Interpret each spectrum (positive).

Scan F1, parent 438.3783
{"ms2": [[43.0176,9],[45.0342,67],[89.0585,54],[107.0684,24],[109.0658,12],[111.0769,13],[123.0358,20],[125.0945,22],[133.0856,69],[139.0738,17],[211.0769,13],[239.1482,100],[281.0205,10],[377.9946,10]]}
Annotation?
Ion formula probably C23H52NO6+. Estimated probability 0.51. tR 20.3 min.
Chance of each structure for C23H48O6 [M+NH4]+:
  2-[2-[2-[2-(2-tridecoxyethoxy)ethoxy]ethoxy]ethoxy]ethanol, CCCCCCCCCCCCCOCCOCCOCCOCCOCCO: 16%
  other: 84%
Annotated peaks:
  43.0176 = C2H3O+
  45.0342 = C2H5O+
  239.1482 = C10H23O6+

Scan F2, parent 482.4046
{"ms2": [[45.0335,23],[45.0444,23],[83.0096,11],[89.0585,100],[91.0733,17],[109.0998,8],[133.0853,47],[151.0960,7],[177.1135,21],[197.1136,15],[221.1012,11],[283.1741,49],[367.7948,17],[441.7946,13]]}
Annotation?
The ion is C25H56NO7+. A better scan would help confirm this. tR 20.6 min.

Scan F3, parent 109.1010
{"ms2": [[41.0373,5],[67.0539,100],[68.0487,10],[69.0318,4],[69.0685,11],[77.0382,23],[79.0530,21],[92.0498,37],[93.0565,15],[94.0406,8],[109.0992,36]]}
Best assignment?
Precursor loses C3H6 to 67.0539. Small ions: 67.0539 C5H7+. No confident formula. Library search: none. tR 20.6 min.

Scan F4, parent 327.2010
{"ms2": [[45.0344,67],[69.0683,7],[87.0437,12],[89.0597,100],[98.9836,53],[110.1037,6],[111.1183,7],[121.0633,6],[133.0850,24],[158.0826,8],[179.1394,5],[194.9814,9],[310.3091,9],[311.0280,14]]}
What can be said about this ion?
Ion formula probably C14H31O8+. Another ion of the same compound would help confirm this. Estimated probability 0.78. tR 20.6 min.
Annotated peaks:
  45.0344 = C2H5O+
  87.0437 = C4H7O2+
  89.0597 = C4H9O2+
  133.0850 = C6H13O3+

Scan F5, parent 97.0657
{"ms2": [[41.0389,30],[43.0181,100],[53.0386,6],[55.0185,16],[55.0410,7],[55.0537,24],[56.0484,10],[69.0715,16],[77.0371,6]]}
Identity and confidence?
Ion formula probably C6H9O+. Estimated probability 0.69. tR 20.9 min.
Chance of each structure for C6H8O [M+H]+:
  2,5-Dimethylfuran, Cc1ccc(C)o1: 14%
  other: 86%
Annotated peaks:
  41.0389 = C3H5+ (C3H4O lost)
  43.0181 = C2H3O+ (C4H6 lost)
  53.0386 = C4H5+ (C2H4O lost)
  55.0185 = C3H3O+ (C3H6 lost)
  55.0537 = C4H7+ (C2H2O lost)

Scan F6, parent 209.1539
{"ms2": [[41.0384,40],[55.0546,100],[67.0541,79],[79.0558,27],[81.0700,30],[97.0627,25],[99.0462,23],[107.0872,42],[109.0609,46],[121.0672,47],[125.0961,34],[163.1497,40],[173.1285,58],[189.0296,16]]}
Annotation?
The ion is C13H21O2+. tR 21.0 min.

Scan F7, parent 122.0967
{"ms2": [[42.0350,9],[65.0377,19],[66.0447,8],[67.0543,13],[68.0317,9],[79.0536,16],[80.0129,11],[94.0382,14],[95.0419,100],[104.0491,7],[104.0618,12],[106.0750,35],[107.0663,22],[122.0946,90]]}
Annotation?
The ion is C8H12N+. A better scan would help confirm this. tR 21.0 min.

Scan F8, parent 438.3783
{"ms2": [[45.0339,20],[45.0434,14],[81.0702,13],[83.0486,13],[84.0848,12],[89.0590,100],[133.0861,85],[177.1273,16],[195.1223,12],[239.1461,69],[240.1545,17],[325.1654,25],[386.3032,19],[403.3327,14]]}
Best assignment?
Ion formula probably C23H52NO6+. A better scan would help confirm this. Estimated probability 0.73. tR 21.1 min.
Chance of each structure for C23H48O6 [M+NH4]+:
  2-[2-[2-[2-(2-tridecoxyethoxy)ethoxy]ethoxy]ethoxy]ethanol, CCCCCCCCCCCCCOCCOCCOCCOCCOCCO: 24%
  other: 76%
Annotated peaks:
  45.0339 = C2H5O+
  81.0702 = C6H9+
  83.0486 = C5H7O+
  177.1273 = C12H17O+
  195.1223 = C8H19O5+

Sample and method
Sample origin: Homo sapiens
Acquired on: 6545 Q-TOF LC/MS
Dose: 2 uL injection
Title: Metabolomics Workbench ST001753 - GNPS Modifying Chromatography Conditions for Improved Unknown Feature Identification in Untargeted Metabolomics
Tags: GNPS
